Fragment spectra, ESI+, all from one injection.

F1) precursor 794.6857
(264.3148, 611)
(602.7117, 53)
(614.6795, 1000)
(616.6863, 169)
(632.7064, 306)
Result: Composition C48H92NO7+; not identified further. A better scan would help confirm this. RT 1472 s.

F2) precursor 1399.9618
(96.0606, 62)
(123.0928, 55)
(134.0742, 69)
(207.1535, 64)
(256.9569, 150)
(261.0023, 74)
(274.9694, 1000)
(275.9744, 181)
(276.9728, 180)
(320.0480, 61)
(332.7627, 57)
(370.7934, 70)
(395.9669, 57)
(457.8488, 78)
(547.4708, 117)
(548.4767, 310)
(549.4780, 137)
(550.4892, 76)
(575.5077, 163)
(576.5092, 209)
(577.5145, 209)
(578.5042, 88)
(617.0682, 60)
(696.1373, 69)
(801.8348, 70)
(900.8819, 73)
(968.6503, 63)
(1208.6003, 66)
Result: Best ion formula, uncertain: C77H141O17P2+. The call may need more than this one scan. RT 1474 s.

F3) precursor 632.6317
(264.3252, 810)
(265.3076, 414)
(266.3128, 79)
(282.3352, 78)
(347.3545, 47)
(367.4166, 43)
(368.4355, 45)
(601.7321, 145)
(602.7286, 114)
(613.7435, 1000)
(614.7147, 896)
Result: Composition C42H82NO2+; not identified further. A better scan would help confirm this. Some main peaks are unassigned, so the spectrum may be mixed. RT 1475 s.

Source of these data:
Sample origin: Homo sapiens
Instrument: LTQ Orbitrap Velos
Study design: Human hepatocarcinoma cells (Huh7) were infected with Ebola virus or mock-treated and sampled over a 0-72 h time course for lipidomics. The design compares infected cells with time-matched mock controls.
This injection: extract: chloroform/methanol lipid phase (MPLEx); time: 72 h; material: hepatocarcinoma cell line cells; method: lipidomics LC-MS/MS positive mode, LTQ Orbitrap Velos; treatment: Ebola virus infection
Dataset: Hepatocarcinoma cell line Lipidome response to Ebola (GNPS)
Tags: omics, lipidomics, Ebola
